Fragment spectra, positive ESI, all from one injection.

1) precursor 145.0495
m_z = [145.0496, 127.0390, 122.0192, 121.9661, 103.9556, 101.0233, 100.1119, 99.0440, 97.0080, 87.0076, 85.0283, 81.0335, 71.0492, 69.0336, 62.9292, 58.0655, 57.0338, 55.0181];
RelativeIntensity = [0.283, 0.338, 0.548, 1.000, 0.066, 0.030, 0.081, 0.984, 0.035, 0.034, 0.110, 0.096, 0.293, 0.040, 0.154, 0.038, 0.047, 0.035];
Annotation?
The ion is C6H9O4+. (p = 0.99). RT 13.1 min.
Peaks:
m/z 57.0338 C3H5O+
m/z 69.0336 C4H5O+
m/z 71.0492 C4H7O+
m/z 81.0335 C5H5O+
m/z 85.0283 C4H5O2+
m/z 99.0440 C5H7O2+
m/z 127.0390 C6H7O3+
m/z 145.0496 C6H9O4+ (precursor)

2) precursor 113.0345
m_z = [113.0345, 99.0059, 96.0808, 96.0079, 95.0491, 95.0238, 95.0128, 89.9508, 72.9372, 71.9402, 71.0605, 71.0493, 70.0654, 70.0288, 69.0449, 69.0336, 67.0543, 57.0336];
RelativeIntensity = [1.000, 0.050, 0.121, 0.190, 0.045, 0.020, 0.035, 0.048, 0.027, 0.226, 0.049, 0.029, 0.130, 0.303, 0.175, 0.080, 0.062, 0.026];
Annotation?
[M+H]+ of C4H4N2O2; best candidate, uncertain: Uracil, O=c1cc[nH]c(=O)[nH]1. RT 13.1 min.

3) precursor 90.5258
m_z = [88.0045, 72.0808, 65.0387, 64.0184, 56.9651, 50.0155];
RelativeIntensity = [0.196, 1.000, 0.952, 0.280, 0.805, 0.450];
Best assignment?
No annotation. RT 13.1 min.

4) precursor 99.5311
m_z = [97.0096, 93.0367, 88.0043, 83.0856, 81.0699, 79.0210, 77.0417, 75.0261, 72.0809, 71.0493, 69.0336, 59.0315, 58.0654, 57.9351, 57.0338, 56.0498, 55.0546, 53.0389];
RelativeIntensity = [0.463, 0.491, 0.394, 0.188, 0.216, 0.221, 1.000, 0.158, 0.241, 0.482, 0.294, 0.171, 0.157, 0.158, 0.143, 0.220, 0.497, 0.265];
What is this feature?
Unassigned. RT 13.1 min.

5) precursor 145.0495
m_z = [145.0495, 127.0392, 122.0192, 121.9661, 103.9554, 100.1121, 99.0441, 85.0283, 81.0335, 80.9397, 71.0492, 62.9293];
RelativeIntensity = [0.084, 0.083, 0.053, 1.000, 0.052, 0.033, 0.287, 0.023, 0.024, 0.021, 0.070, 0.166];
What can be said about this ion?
The ion is C6H9O4+. Some main peaks are unassigned, so the spectrum may be mixed. RT 13.2 min.

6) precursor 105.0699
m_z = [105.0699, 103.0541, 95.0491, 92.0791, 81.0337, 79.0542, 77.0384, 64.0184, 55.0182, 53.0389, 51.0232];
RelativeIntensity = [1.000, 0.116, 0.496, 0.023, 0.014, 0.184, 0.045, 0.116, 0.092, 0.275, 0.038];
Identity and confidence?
The ion is C8H9+. May be an in-source fragment. RT 13.2 min.

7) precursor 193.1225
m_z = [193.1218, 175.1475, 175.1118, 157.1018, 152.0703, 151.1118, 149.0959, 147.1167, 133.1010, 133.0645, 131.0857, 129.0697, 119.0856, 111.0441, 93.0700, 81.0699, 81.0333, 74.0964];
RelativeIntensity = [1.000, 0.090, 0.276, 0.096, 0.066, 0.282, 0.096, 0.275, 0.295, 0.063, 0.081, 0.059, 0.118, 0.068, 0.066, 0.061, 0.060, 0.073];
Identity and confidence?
[M+H-H2O]+ of C12H18O3; best candidate, uncertain: Jasmonic acid, CCC=CCC1C(=O)CCC1CC(=O)O. (p = 0.56). RT 13.2 min.
Peaks:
m/z 81.0333 C5H5O+
m/z 81.0699 C6H9+
m/z 93.0700 C7H9+
m/z 111.0441 C6H7O2+
m/z 119.0856 C9H11+
m/z 129.0697 C10H9+
m/z 131.0857 C10H11+
m/z 133.0645 C9H9O+
m/z 133.1010 C10H13+
m/z 147.1167 C11H15+
m/z 149.0959 C10H13O+
m/z 151.1118 C10H15O+
m/z 157.1018 C12H13+
m/z 175.1118 C12H15O+
m/z 193.1218 C12H17O2+ (precursor)
Candidates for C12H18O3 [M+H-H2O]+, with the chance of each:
Jasmonic acid, CCC=CCC1C(=O)CCC1CC(=O)O (56%)
none of these (44%)

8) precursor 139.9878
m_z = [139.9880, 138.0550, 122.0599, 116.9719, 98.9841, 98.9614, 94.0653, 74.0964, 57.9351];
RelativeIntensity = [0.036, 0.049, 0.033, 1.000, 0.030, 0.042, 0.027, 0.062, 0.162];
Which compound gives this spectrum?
Reads as inorganic or metal-containing ion. (p = 0.80). RT 13.2 min.

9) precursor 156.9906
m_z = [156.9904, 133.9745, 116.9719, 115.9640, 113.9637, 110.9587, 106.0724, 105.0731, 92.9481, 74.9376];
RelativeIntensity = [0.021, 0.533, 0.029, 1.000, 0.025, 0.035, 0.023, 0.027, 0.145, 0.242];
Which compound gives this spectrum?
Reads as inorganic or metal-containing ion. (p = 0.80). RT 13.3 min.

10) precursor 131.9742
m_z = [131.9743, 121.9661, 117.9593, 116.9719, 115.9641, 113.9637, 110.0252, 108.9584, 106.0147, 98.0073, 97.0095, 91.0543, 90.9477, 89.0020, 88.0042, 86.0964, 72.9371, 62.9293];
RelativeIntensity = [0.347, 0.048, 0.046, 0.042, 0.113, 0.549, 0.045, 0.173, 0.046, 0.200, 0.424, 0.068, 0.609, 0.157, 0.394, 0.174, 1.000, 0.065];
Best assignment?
Likely iron adduct ion: FeC2H6NO2+. (p = 0.97). RT 13.3 min.

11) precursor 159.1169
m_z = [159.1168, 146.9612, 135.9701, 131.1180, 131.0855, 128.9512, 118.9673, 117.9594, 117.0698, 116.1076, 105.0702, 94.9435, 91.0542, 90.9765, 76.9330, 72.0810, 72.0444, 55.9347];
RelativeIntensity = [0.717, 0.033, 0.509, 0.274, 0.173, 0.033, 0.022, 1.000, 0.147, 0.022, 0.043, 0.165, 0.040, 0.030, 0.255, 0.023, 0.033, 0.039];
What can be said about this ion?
The ion is C12H15+. This scan alone may not settle the call. Some main peaks are unassigned, so the spectrum may be mixed. RT 13.3 min.

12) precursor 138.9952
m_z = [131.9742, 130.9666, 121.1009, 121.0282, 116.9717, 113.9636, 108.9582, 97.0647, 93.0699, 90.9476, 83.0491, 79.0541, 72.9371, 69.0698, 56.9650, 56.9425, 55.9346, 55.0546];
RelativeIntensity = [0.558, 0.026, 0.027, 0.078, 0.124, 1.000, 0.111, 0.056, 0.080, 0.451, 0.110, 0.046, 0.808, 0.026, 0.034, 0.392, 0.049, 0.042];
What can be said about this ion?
Reads as inorganic or metal-containing ion. (p = 0.80). RT 13.3 min.

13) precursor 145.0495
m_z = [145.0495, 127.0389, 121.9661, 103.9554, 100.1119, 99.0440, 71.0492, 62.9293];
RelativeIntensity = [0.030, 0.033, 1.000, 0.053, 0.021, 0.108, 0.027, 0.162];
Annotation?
The ion is C6H9O4+. This scan alone may not settle the call. Some main peaks are unassigned, so the spectrum may be mixed. RT 13.3 min.

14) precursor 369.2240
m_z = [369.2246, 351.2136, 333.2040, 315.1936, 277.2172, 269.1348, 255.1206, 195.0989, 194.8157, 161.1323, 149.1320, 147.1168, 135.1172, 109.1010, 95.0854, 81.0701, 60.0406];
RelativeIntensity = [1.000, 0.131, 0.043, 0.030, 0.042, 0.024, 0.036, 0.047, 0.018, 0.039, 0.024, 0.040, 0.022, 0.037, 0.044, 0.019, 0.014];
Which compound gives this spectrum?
A weak lead: FA 18:1;O4, C18H34O6, [M+Na]+. (p = 0.58). RT 13.3 min.
Peaks:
m/z 81.0701 C6H9+
m/z 95.0854 C7H11+
m/z 109.1010 C8H13+
m/z 135.1172 C10H15+
m/z 147.1168 C11H15+
m/z 149.1320 C11H17+
m/z 161.1323 C12H17+
m/z 195.0989 C9H16NaO3+
m/z 255.1206 C11H20NaO5+
m/z 277.2172 C18H29O2+
m/z 351.2136 C18H32NaO5+
m/z 369.2246 C18H34NaO6+ (precursor)

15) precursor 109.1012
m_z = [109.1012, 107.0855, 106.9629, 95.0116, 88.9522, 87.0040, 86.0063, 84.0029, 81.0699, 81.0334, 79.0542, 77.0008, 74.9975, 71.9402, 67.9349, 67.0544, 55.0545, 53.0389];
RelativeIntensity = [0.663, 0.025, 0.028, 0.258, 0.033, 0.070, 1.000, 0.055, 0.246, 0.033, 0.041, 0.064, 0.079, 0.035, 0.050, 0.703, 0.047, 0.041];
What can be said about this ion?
Best ion formula, uncertain: C8H13+. May be an in-source fragment. RT 13.3 min.

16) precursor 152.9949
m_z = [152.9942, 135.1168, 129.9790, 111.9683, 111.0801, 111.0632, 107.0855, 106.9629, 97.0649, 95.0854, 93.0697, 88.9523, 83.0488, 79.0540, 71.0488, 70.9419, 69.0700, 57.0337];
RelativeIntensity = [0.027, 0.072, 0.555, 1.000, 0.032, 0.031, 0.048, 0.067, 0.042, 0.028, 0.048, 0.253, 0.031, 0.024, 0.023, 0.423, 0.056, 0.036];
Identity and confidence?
Reads as inorganic or metal-containing ion. This scan alone may not settle the call. (p = 0.78). RT 13.3 min.

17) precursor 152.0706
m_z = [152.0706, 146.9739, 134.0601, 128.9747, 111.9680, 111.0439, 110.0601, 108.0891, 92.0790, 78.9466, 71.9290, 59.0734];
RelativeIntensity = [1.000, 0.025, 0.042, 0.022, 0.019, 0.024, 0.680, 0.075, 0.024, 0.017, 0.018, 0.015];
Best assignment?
[M+H]+ of C8H9NO2; best candidate, uncertain: Acetaminophen, CC(=O)Nc1ccc(O)cc1. (p = 0.57). RT 13.3 min.
Peaks:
m/z 110.0601 C6H8NO+
m/z 134.0601 C8H8NO+
m/z 152.0706 C8H10NO2+ (precursor)
Candidates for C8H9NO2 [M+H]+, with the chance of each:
Acetaminophen, CC(=O)Nc1ccc(O)cc1 (57%)
3-Acetamidophenol, CC(=O)Nc1cccc(O)c1 (12%)
none of these (31%)

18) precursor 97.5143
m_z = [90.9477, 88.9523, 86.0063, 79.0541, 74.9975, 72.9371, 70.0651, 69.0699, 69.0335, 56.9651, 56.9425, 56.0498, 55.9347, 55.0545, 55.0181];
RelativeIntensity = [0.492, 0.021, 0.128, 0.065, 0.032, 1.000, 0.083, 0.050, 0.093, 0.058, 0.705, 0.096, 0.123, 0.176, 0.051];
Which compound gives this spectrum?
No annotation. RT 13.4 min.

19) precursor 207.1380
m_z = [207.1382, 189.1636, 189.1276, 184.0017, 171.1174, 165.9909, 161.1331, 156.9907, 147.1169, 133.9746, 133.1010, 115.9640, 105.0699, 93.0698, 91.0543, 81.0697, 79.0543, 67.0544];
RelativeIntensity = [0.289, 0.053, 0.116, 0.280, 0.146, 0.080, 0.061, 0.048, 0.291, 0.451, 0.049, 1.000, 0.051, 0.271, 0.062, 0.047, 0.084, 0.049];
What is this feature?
The ion is C13H19O2+. Some main peaks are unassigned, so the spectrum may be mixed. RT 13.4 min.

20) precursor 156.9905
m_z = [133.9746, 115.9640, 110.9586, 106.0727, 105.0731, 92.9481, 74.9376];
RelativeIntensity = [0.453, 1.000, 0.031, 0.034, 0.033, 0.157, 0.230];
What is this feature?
Reads as inorganic or metal-containing ion. (p = 0.80). RT 13.4 min.

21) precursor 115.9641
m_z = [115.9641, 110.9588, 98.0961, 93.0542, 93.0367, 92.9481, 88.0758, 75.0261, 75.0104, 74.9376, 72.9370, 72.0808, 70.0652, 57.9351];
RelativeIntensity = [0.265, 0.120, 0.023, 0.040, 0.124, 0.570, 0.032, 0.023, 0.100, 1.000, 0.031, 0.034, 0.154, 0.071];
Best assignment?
Reads as inorganic or metal-containing ion. (p = 0.80). RT 13.4 min.

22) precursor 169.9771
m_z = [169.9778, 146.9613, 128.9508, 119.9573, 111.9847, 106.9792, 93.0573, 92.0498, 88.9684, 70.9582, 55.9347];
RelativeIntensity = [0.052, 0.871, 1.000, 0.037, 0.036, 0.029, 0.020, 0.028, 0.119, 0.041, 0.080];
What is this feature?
Reads as inorganic or metal-containing ion. (p = 0.80). RT 13.4 min.

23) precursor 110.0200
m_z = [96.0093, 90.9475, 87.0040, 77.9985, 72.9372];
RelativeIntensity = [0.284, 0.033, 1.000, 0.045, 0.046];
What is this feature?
Likely magnesium adduct ion: MgC2H4N3O+. (p = 0.92). RT 13.4 min.

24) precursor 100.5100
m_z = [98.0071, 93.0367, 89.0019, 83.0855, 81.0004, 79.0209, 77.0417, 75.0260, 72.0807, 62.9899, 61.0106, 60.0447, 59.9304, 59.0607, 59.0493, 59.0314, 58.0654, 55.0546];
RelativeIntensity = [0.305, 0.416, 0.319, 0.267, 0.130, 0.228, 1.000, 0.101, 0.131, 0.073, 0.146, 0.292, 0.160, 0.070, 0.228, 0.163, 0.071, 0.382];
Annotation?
Unknown. RT 13.5 min.

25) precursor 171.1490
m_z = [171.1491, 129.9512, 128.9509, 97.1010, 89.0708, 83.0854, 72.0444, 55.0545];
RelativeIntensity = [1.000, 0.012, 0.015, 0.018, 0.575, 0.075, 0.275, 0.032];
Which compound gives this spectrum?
C9H19N2O+; most likely C9H18N2O as [M+H]+. No structure assigned. (p = 0.90). RT 13.5 min.
Peaks:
m/z 55.0545 C4H7+
m/z 72.0444 C3H6NO+
m/z 83.0854 C6H11+
m/z 89.0708 C3H9N2O+
m/z 171.1491 C9H19N2O+ (precursor)
Candidates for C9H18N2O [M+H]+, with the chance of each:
3-Cyclohexyl-1,1-dimethylurea, CN(C)C(=O)NC1CCCCC1 (28%)
none of these (72%)

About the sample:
Sample origin: Homo sapiens
Method: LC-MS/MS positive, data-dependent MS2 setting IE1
Material: breast milk
Data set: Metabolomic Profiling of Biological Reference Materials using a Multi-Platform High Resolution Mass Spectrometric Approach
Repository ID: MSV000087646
